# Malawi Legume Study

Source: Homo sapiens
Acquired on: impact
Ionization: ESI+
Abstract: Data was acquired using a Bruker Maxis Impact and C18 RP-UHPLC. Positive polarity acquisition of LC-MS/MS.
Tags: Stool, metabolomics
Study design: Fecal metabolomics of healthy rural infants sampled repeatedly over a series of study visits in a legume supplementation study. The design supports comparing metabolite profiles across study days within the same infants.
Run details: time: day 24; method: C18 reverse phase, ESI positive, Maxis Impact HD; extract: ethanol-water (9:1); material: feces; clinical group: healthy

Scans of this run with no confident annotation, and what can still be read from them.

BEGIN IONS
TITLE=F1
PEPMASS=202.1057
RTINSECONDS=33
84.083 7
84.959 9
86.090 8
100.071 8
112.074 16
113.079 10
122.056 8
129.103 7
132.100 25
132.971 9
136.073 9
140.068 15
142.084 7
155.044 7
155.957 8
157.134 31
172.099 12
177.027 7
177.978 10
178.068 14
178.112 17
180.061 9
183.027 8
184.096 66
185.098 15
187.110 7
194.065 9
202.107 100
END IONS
Precursor loses C2H4O2 to 142.084. Fragments with one fitting formula: 129.103 C6H13N2O+. Formula: undetermined. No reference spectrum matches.

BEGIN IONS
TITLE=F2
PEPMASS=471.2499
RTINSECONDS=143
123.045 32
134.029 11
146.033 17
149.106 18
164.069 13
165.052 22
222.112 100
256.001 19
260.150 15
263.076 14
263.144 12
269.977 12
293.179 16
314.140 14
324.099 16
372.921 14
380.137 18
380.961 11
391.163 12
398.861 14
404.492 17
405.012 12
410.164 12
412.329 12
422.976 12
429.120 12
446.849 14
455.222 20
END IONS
Fragments with one fitting formula: 149.106 C9H13N2+, 123.045 C7H7O2+. Formula: undetermined. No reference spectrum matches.

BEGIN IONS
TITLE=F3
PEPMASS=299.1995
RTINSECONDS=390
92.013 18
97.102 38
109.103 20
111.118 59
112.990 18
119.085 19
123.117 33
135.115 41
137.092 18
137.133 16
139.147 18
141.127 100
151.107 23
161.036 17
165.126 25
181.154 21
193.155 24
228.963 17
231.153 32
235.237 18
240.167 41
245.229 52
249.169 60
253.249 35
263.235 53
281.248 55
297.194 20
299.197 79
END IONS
Best ion formula, uncertain: C20H27O2+. This scan alone may not settle the call.

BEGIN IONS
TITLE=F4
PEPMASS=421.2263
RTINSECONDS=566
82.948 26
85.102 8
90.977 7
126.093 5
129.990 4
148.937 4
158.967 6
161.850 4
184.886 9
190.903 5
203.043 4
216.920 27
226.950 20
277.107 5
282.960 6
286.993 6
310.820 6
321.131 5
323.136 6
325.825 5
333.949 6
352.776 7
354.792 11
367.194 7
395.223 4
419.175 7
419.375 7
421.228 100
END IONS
Precursor loses 3 H2O to 367.194. Fragments with one fitting formula: 85.102 C6H13+. Formula: undetermined. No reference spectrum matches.
